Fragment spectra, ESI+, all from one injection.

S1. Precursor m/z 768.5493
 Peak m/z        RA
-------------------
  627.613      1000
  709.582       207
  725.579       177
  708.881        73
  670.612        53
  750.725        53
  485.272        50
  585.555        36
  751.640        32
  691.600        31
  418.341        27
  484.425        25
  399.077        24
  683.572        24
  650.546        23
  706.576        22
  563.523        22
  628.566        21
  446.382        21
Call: Ion formula probably C43H79NO8P+. RT 88.8 min.

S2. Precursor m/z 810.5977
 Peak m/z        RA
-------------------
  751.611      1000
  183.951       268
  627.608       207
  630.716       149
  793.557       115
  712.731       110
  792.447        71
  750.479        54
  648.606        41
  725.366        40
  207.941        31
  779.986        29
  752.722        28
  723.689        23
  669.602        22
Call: Ion formula probably C46H85NO8P+. RT 88.5 min.

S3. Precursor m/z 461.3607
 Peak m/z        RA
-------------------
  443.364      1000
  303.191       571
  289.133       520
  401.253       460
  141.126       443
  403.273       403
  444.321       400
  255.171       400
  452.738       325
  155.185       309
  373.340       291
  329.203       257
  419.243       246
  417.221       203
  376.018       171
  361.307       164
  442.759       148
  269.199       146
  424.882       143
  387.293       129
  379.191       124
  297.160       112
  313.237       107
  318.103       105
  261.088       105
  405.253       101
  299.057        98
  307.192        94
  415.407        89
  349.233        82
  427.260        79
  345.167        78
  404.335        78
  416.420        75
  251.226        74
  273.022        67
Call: Ion formula probably C29H49O4+. A better scan would help confirm this. Much of the strong signal is not assigned to this ion. RT 88.3 min.

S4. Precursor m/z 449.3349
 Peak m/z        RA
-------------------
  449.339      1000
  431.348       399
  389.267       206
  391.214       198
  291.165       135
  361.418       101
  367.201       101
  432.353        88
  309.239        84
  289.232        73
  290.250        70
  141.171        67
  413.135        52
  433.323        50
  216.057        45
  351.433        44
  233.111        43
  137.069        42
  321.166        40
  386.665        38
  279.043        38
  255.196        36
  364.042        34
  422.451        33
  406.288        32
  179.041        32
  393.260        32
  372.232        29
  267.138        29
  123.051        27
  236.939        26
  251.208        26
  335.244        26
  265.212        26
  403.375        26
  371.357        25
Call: Ion formula probably C26H45N2O4+. A better scan would help confirm this. RT 88.8 min.

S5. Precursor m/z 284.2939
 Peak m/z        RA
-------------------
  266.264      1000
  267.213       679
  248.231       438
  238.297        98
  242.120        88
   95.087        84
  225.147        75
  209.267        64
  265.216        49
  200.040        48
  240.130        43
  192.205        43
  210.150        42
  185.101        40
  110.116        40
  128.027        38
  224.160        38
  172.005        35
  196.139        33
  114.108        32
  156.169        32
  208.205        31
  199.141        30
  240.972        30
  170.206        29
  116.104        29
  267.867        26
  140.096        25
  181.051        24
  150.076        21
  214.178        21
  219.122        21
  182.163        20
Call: Ion formula probably C18H38NO+. RT 88.7 min.

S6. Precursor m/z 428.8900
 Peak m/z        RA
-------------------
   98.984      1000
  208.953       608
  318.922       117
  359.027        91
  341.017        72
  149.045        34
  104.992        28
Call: Composition C9H16Cl6O4P+; not identified further. RT 88.6 min.

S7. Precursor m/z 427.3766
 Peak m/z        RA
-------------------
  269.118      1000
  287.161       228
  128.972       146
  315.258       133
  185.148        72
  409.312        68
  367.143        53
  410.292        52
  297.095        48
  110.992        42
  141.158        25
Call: Composition C26H51O4+; not identified further. A better scan would help confirm this. Much of the strong signal is not assigned to this ion. RT 88.6 min.

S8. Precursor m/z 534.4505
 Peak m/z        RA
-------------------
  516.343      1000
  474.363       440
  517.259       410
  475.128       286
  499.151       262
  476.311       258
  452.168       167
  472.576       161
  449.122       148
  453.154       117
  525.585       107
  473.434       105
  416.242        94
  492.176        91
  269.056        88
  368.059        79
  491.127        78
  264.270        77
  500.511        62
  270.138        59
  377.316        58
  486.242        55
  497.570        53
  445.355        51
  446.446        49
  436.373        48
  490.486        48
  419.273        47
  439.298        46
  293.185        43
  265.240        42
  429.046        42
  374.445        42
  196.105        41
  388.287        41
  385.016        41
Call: Ion formula probably C33H60NO4+. A better scan would help confirm this. Much of the strong signal is not assigned to this ion. RT 88.3 min.

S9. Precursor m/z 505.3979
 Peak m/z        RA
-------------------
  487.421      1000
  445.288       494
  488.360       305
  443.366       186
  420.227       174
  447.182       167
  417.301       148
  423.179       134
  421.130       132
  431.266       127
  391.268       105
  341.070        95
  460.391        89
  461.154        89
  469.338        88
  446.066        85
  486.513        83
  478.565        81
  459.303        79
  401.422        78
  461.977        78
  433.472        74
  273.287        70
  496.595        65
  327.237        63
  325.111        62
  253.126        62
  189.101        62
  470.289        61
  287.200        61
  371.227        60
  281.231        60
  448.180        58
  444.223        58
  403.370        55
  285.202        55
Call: Ion formula probably C30H53N2O4+. A better scan would help confirm this. Much of the strong signal is not assigned to this ion. RT 88.4 min.

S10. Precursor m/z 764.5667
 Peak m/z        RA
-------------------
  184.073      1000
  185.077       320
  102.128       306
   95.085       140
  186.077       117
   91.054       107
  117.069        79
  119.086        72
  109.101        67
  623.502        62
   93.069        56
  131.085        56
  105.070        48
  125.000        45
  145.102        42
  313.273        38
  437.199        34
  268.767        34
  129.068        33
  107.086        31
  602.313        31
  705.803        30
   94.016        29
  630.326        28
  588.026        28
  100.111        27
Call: By mass alone: 131.085 C10H11+, 119.086 C9H11+, 117.069 C9H9+, 109.101 C8H13+, 102.128 C6H16N+, 95.085 C7H11+, 93.069 C7H9+, 91.054 C7H7+. Formula: undetermined. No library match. RT 88.3 min.

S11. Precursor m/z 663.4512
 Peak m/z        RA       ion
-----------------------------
  495.265      1000 C30H40O4P+ loss of C12H24
  551.328       663 C34H48O4P+ loss of C8H16
  607.390       163 C38H56O4P+ loss of C4H8
  439.203       146 C26H32O4P+
Call: Likely Tris(2,4-di-tert-butylphenyl)phosphate, CC(C)(C)c1ccc(OP(=O)(Oc2ccc(C(C)(C)C)cc2C(C)(C)C)Oc2ccc(C(C)(C)C)cc2C(C)(C)C)c(C(C)(C)C)c1 (C42H63O4P, [M+H]+). Likely class: Organic phosphoric acids and derivatives. RT 88.4 min.
Ranked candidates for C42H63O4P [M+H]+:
Tris(2,4-di-tert-butylphenyl)phosphate, CC(C)(C)c1ccc(OP(=O)(Oc2ccc(C(C)(C)C)cc2C(C)(C)C)Oc2ccc(C(C)(C)C)cc2C(C)(C)C)c(C(C)(C)C)c1 (80%)
tris(3,5-ditert-butylphenyl) phosphate, CC(C)(C)c1cc(OP(=O)(Oc2cc(C(C)(C)C)cc(C(C)(C)C)c2)Oc2cc(C(C)(C)C)cc(C(C)(C)C)c2)cc(C(C)(C)C)c1 (4%)
not listed (16%)

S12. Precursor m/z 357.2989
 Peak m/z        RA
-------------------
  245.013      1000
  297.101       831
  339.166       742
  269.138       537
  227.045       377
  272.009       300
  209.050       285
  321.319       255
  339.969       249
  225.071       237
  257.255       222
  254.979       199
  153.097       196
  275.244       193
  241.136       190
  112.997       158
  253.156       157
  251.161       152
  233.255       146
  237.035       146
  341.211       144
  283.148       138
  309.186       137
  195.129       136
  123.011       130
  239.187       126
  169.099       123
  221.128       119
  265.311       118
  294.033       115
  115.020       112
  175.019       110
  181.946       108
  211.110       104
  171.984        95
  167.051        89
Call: Ion formula probably C21H41O4+. A better scan would help confirm this. Much of the strong signal is not assigned to this ion. RT 88.6 min.

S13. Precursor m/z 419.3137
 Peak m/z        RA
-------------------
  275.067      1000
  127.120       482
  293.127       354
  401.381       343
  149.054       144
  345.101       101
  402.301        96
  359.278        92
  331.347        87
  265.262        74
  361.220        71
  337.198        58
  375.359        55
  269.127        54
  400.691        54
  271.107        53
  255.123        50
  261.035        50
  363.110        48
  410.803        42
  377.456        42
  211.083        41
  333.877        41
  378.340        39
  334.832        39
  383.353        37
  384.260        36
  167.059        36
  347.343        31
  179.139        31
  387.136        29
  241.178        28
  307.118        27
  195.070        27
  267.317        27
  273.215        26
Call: Composition C26H43O4+; not identified further. A better scan would help confirm this. Much of the strong signal is not assigned to this ion. RT 88.4 min.

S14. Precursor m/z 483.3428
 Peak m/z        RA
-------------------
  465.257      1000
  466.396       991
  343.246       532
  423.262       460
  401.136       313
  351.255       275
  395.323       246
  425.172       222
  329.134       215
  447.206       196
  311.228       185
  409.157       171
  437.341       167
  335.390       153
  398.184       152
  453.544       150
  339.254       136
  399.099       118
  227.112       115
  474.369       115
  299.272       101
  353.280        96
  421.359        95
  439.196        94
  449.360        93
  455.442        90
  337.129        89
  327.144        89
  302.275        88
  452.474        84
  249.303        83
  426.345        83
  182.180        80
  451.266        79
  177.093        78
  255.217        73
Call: Ion formula probably C29H48NaO4+. Another ion of the same compound would help confirm this. RT 88.5 min.

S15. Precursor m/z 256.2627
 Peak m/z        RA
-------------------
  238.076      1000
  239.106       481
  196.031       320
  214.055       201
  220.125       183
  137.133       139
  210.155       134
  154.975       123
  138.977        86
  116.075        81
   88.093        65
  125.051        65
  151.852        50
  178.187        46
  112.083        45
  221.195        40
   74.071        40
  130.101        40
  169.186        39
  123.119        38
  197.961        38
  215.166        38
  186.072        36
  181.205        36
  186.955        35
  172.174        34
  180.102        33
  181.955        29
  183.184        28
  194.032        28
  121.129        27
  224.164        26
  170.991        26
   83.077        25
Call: Ion formula probably C16H34NO+. A better scan would help confirm this. Much of the strong signal is not assigned to this ion. RT 88.6 min.

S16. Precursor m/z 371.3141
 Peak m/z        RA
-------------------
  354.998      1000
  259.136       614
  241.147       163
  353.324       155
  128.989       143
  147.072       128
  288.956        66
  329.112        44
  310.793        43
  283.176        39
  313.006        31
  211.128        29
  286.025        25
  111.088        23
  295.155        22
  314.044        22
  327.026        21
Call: Composition C22H43O4+; not identified further. A better scan would help confirm this. Much of the strong signal is not assigned to this ion. RT 88.8 min.

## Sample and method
Sample origin: Mus musculus
Instrument: LTQ Orbitrap Velos
Sample: method: LC-MS/MS lipidomics, positive mode, C18 150 mm; material: brain cortex; extract: MPLEx chloroform/methanol, lipid phase; time: 2 days; strain: C57BL/6J; treatment: mock (PBS)
Dataset: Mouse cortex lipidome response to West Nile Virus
